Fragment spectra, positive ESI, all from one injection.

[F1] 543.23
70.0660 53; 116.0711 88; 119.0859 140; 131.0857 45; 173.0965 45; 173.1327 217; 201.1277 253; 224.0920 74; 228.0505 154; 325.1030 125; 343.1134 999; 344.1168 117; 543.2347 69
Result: Fragments with one fitting formula: 119.0859 C9H11+, 116.0711 C5H10NO2+, 70.0660 C4H8N+. Formula: undetermined. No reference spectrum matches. tR 1871 s.

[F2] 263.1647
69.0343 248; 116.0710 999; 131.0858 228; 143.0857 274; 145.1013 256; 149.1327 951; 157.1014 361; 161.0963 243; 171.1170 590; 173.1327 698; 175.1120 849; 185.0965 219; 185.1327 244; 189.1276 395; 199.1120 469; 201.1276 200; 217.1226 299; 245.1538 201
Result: Fragments with one fitting formula: 171.1170 C13H15+, 157.1014 C12H13+, 149.1327 C11H17+, 145.1013 C11H13+, 143.0857 C11H11+. Formula: undetermined. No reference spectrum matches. tR 1873 s.

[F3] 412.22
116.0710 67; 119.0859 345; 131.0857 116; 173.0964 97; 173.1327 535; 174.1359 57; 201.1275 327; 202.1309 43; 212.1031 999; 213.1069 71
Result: Fragments with one fitting formula: 131.0857 C10H11+, 119.0859 C9H11+, 116.0710 C5H10NO2+. Formula: undetermined. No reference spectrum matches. tR 1873 s.

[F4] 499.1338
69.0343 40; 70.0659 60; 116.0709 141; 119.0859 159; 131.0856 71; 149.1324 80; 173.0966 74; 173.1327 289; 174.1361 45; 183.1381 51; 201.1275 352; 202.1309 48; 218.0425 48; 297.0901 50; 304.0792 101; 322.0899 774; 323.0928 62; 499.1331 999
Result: Fragments with one fitting formula: 149.1324 C11H17+, 131.0856 C10H11+, 119.0859 C9H11+, 116.0709 C5H10NO2+, 70.0659 C4H8N+. Formula: undetermined. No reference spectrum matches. tR 1876 s.

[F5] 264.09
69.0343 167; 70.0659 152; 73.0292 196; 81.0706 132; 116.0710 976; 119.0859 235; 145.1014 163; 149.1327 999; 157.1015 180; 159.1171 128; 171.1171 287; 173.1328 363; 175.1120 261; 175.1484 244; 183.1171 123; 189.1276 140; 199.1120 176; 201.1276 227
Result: Fragments with one fitting formula: 157.1015 C12H13+, 119.0859 C9H11+, 116.0710 C5H10NO2+, 73.0292 C3H5O2+, 69.0343 C4H5O+. Formula: undetermined. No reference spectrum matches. tR 1876 s.

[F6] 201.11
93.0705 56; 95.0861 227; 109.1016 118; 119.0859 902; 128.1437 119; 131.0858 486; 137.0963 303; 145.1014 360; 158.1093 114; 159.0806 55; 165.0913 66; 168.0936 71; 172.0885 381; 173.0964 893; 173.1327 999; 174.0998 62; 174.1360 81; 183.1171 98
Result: Formula: undetermined. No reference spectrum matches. tR 1879 s.

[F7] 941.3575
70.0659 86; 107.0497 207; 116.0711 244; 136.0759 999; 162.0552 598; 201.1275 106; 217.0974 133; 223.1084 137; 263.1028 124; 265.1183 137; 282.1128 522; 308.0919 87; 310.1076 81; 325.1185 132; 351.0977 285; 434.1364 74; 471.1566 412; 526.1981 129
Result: Fragments with one fitting formula: 116.0711 C5H10NO2+, 107.0497 C7H7O+, 70.0659 C4H8N+. Formula: undetermined. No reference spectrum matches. tR 1881 s.

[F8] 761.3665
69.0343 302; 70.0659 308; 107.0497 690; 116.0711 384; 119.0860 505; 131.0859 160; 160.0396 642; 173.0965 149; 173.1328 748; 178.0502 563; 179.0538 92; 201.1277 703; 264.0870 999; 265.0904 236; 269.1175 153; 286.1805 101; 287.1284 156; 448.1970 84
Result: Fragments with one fitting formula: 119.0860 C9H11+, 116.0711 C5H10NO2+, 107.0497 C7H7O+, 70.0659 C4H8N+, 69.0343 C4H5O+. Commonly read as 70.0659 (proline immonium), though other structures fit. Formula: undetermined. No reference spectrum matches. tR 1882 s.

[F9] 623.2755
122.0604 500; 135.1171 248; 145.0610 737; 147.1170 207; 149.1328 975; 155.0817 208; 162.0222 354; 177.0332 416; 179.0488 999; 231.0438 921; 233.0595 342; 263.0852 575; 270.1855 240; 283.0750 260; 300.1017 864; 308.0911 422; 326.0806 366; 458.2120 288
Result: Fragments with one fitting formula: 149.1328 C11H17+, 147.1170 C11H15+, 145.0610 C5H9N2O3+, 122.0604 C7H8NO+. Formula: undetermined. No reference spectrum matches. tR 1882 s.

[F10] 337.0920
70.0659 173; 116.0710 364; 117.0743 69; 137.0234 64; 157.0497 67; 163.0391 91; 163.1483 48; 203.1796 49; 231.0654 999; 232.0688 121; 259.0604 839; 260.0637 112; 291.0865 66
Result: Fragments with one fitting formula: 116.0710 C5H10NO2+, 70.0659 C4H8N+. Commonly read as 70.0659 (proline immonium), though other structures fit. Formula: undetermined. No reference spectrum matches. tR 1884 s.

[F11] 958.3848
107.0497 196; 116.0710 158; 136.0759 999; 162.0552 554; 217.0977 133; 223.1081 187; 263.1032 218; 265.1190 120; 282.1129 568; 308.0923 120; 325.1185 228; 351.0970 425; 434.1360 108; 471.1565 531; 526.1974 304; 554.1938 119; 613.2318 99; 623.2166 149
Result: Fragments with one fitting formula: 116.0710 C5H10NO2+, 107.0497 C7H7O+. Formula: undetermined. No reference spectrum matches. tR 1884 s.

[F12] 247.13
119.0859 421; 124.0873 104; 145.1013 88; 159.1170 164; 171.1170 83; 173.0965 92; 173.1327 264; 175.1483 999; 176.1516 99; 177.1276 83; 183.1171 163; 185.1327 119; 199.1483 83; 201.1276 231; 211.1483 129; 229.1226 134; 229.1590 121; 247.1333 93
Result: Fragments with one fitting formula: 124.0873 C6H10N3+, 119.0859 C9H11+. Formula: undetermined. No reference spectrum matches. tR 1886 s.

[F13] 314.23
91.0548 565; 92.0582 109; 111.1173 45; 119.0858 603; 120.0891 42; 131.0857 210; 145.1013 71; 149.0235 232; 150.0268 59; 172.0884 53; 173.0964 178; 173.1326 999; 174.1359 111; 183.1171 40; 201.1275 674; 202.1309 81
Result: Fragments with one fitting formula: 91.0548 C7H7+. Commonly read as 91.0548 (benzyl or tropylium), though other structures fit. Formula: undetermined. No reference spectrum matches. tR 1887 s.

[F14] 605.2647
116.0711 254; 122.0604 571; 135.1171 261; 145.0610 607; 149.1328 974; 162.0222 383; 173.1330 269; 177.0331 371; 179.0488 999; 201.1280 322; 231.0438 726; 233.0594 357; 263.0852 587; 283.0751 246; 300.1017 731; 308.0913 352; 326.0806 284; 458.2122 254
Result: Fragments with one fitting formula: 149.1328 C11H17+, 145.0610 C5H9N2O3+, 122.0604 C7H8NO+, 116.0711 C5H10NO2+. Formula: undetermined. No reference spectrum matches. tR 1887 s.

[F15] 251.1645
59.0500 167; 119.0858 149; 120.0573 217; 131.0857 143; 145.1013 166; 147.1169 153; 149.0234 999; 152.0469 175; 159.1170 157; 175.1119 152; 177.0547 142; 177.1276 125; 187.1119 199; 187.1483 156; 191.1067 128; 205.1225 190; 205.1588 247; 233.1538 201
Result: Fragments with one fitting formula: 159.1170 C12H15+, 147.1169 C11H15+, 145.1013 C11H13+, 119.0858 C9H11+, 59.0500 C3H7O+. Formula: undetermined. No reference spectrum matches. tR 1887 s.

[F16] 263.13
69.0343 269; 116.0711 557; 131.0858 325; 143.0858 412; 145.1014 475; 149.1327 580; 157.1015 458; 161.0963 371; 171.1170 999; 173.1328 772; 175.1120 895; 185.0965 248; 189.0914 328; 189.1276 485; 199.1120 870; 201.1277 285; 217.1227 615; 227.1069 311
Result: Fragments with one fitting formula: 171.1170 C13H15+, 157.1015 C12H13+, 149.1327 C11H17+, 145.1014 C11H13+, 143.0858 C11H11+. Formula: undetermined. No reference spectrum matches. tR 1890 s.

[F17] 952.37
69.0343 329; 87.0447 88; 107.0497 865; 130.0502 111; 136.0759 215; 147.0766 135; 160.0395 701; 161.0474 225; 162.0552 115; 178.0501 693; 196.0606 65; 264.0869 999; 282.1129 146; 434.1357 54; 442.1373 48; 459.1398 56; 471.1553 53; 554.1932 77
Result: Fragments with one fitting formula: 147.0766 C5H11N2O3+, 130.0502 C5H8NO3+, 107.0497 C7H7O+, 87.0447 C4H7O2+, 69.0343 C4H5O+. Formula: undetermined. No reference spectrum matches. tR 1892 s.

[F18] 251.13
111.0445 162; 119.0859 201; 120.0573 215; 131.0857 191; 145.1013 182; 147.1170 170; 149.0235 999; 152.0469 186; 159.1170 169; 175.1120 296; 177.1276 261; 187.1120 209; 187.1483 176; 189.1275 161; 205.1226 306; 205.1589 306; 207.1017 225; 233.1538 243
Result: Fragments with one fitting formula: 159.1170 C12H15+, 147.1170 C11H15+, 145.1013 C11H13+, 131.0857 C10H11+, 119.0859 C9H11+. Formula: undetermined. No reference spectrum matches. tR 1893 s.

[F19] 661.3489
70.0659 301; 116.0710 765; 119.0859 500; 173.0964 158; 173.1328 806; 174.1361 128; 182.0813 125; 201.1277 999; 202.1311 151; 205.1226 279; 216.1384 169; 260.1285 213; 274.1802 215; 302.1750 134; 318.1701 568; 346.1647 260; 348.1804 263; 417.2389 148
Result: Fragments with one fitting formula: 119.0859 C9H11+, 116.0710 C5H10NO2+, 70.0659 C4H8N+. Commonly read as 70.0659 (proline immonium), though other structures fit. Formula: undetermined. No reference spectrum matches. tR 1893 s.

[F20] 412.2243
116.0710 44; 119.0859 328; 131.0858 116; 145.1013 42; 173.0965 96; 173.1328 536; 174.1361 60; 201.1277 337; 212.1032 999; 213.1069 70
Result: Fragments with one fitting formula: 131.0858 C10H11+, 119.0859 C9H11+. Formula: undetermined. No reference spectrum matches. tR 1894 s.

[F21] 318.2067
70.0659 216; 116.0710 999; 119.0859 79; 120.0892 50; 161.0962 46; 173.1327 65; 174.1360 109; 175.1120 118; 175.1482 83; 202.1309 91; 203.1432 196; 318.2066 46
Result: Fragments with one fitting formula: 119.0859 C9H11+, 116.0710 C5H10NO2+, 70.0659 C4H8N+. Commonly read as 70.0659 (proline immonium), though other structures fit. Formula: undetermined. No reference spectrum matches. tR 1895 s.

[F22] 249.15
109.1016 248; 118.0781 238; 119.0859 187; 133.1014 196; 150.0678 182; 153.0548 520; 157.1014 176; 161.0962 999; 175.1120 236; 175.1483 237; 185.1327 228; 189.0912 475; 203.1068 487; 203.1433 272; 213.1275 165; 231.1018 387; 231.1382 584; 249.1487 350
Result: Fragments with one fitting formula: 157.1014 C12H13+, 133.1014 C10H13+, 119.0859 C9H11+, 109.1016 C8H13+. Formula: undetermined. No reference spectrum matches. tR 1900 s.

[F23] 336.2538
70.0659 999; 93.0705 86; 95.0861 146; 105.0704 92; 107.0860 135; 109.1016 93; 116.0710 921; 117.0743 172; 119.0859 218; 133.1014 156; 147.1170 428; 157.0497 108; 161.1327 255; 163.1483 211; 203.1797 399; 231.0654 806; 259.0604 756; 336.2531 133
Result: Fragments with one fitting formula: 161.1327 C12H17+, 147.1170 C11H15+, 119.0859 C9H11+, 116.0710 C5H10NO2+, 70.0659 C4H8N+. Commonly read as 70.0659 (proline immonium), though other structures fit. Formula: undetermined. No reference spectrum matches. tR 1904 s.

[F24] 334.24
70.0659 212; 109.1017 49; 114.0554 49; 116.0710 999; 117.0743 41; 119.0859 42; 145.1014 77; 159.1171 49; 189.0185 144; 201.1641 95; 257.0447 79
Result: Fragments with one fitting formula: 116.0710 C5H10NO2+, 70.0659 C4H8N+. Commonly read as 70.0659 (proline immonium), though other structures fit. Formula: undetermined. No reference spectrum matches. tR 1905 s.

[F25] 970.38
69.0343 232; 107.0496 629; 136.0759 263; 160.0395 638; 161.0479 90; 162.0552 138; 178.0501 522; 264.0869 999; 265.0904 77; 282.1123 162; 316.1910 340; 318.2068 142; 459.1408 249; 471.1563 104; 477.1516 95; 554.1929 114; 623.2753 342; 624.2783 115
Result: Fragments with one fitting formula: 107.0496 C7H7O+, 69.0343 C4H5O+. Formula: undetermined. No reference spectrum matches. tR 1906 s.

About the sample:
Source: Aspergillus aculeatus
Instrument: Q Exactive
Study: FAC-MS A terreus
